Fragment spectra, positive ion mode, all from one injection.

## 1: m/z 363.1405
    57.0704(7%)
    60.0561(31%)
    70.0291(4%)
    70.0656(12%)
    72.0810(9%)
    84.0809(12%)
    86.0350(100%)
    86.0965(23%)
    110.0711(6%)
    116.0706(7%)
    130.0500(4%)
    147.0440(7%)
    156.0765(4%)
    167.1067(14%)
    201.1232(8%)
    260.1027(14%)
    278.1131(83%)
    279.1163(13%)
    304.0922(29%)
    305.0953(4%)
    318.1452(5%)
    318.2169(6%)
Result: Fragments with one fitting formula: 116.0706 C5H10NO2+, 86.0965 C5H12N+, 84.0809 C5H10N+, 72.0810 C4H10N+, 70.0656 C4H8N+, 57.0704 C4H9+. Commonly read as 86.0965 (leucine or isoleucine immonium), though other structures fit. Formula: undetermined. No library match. It comes off at 0.6 min.

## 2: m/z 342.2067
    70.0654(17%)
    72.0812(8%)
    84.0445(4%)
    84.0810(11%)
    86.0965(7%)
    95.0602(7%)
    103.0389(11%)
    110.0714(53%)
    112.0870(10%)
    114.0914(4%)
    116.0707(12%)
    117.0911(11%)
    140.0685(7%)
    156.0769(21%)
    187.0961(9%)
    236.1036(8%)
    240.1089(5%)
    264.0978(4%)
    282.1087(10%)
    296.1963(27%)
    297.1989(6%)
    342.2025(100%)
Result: Fragments with one fitting formula: 116.0707 C5H10NO2+, 103.0389 C4H7O3+, 95.0602 C5H7N2+, 86.0965 C5H12N+, 84.0810 C5H10N+, 84.0445 C4H6NO+, 72.0812 C4H10N+, 70.0654 C4H8N+. Commonly read as 84.0810 (lysine or pipecolate immonium), 70.0654 (proline immonium), though other structures fit. Formula: undetermined. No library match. It comes off at 0.7 min.

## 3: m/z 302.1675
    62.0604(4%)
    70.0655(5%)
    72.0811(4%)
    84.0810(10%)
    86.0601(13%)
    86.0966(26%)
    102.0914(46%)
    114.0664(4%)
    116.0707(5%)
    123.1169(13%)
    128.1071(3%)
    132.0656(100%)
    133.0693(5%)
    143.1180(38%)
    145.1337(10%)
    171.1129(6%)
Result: Fragments with one fitting formula: 132.0656 C5H10NO3+, 123.1169 C9H15+, 86.0966 C5H12N+, 86.0601 C4H8NO+, 84.0810 C5H10N+, 70.0655 C4H8N+. Commonly read as 86.0966 (leucine or isoleucine immonium), though other structures fit. Formula: undetermined. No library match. It comes off at 0.7 min.

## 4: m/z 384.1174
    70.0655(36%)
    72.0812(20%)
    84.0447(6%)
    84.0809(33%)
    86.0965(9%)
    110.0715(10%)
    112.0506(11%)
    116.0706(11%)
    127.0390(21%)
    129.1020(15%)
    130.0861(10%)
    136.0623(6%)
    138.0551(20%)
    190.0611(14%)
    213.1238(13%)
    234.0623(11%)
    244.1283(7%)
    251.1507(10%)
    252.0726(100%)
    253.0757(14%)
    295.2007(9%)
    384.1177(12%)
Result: [M+H]+ of C14H17N5O8; best candidate, uncertain: S-N6-succinyladenosine, O=C(O)CC(Nc1ncnc2c1ncn2C1OC(CO)C(O)C1O)C(=O)O. A better scan would help confirm this. It comes off at 0.6 min.
Annotated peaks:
- 384.1177 precursor
- 252.0726 C9H10N5O4+ (loss of C5H8O4)
- 190.0611 C9H8N3O2+ (loss of C5H10N2O6)
- 138.0551 C7H8NO2+
- 136.0623 C5H6N5+
- 130.0861 C6H12NO2+
- 129.1020 C6H13N2O+
- 127.0390 C6H7O3+
- 116.0706 C5H10NO2+
- 112.0506 C4H6N3O+
- 110.0715 C5H8N3+
- 86.0965 C5H12N+
- 84.0809 C5H10N+
- 84.0447 C4H6NO+
- 72.0812 C4H10N+
- 70.0655 C4H8N+
Structure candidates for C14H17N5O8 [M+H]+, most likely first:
- S-N6-succinyladenosine, O=C(O)CC(Nc1ncnc2c1ncn2C1OC(CO)C(O)C1O)C(=O)O 0.68
- not listed 0.32

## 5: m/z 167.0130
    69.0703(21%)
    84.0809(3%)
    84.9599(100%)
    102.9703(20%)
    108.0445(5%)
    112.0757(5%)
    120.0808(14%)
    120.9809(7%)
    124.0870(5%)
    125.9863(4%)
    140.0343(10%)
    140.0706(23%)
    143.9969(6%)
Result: Likely calcium adduct ion: CaC5H7N2O2+. It comes off at 0.7 min.

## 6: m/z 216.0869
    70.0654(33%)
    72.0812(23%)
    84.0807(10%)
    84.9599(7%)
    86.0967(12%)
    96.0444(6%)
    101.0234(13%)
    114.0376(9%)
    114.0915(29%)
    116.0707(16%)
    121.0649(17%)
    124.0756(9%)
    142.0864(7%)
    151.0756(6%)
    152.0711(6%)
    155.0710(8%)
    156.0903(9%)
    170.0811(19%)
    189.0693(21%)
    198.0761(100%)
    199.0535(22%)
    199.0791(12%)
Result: [M+H]+ of C9H13NO5; best candidate, uncertain: Succinyl-L-proline, O=C(O)CCC(=O)N1CCCC1C(=O)O. It comes off at 0.7 min.
Annotated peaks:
- 198.0761 C9H12NO4+ (loss of H2O)
- 170.0811 C8H12NO3+ (loss of CH2O2)
- 155.0710 C8H11O3+ (loss of CH3NO2)
- 152.0711 C8H10NO2+ (loss of CH2O2 + H2O)
- 142.0864 C7H12NO2+ (loss of C2H2O3)
- 124.0756 C7H10NO+ (loss of C2H4O4)
- 121.0649 C8H9O+ (loss of CH5NO4)
- 116.0707 C5H10NO2+ (loss of C4H4O3)
- 114.0915 C6H12NO+ (loss of C3H2O4)
- 101.0234 C4H5O3+ (loss of C5H9NO2)
- 96.0444 C5H6NO+ (loss of C4H8O4)
- 86.0967 C5H12N+ (loss of C4H2O5)
- 84.0807 C5H10N+ (loss of C4H4O5)
- 72.0812 C4H10N+ (loss of C5H4O5)
- 70.0654 C4H8N+ (loss of C5H6O5)
Structure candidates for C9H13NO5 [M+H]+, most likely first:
- Succinyl-L-proline, O=C(O)CCC(=O)N1CCCC1C(=O)O 0.59
- not listed 0.41

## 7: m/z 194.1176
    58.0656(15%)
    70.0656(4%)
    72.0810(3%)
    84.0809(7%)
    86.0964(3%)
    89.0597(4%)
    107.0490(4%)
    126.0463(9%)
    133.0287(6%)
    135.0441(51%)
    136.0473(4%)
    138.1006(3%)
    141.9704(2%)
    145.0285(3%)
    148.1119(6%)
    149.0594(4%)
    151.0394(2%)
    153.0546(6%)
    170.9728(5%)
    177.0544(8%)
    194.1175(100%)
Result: C11H16NO2+; most likely C11H15NO2 as [M+H]+. No structure assigned. It comes off at 0.7 min.
Annotated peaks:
- 194.1175 precursor
- 149.0594 C9H9O2+ (loss of C2H7N)
- 148.1119 C10H14N+ (loss of CH2O2)
- 135.0441 C8H7O2+ (loss of C3H9N)
- 126.0463 C10H6+•
- 107.0490 C7H7O+ (loss of C4H9NO)
- 86.0964 C5H12N+ (loss of C6H4O2)
- 84.0809 C5H10N+ (loss of C6H6O2)
- 72.0810 C4H10N+ (loss of C7H6O2)
- 70.0656 C4H8N+ (loss of C7H8O2)
- 58.0656 C3H8N+ (loss of C8H8O2)

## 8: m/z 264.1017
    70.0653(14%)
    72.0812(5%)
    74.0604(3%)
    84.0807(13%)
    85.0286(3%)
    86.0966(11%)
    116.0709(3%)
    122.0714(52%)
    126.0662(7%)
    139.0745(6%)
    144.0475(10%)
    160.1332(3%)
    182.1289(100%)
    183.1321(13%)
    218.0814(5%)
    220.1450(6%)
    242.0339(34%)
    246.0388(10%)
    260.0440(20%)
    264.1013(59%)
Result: Fragments with one fitting formula: 86.0966 C5H12N+, 84.0807 C5H10N+, 72.0812 C4H10N+, 70.0653 C4H8N+. Formula: undetermined. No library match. It comes off at 0.7 min.

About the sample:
Organism or sample type: Mus musculus
Mass spectrometer: Q Exactive
Preparation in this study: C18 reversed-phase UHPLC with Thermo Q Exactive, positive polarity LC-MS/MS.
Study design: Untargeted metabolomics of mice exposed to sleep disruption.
Treatment: sleep disruption (group not specified)
Method: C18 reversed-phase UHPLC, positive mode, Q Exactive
Strain: C57BL/6N
Dataset: ONR MouseStudy
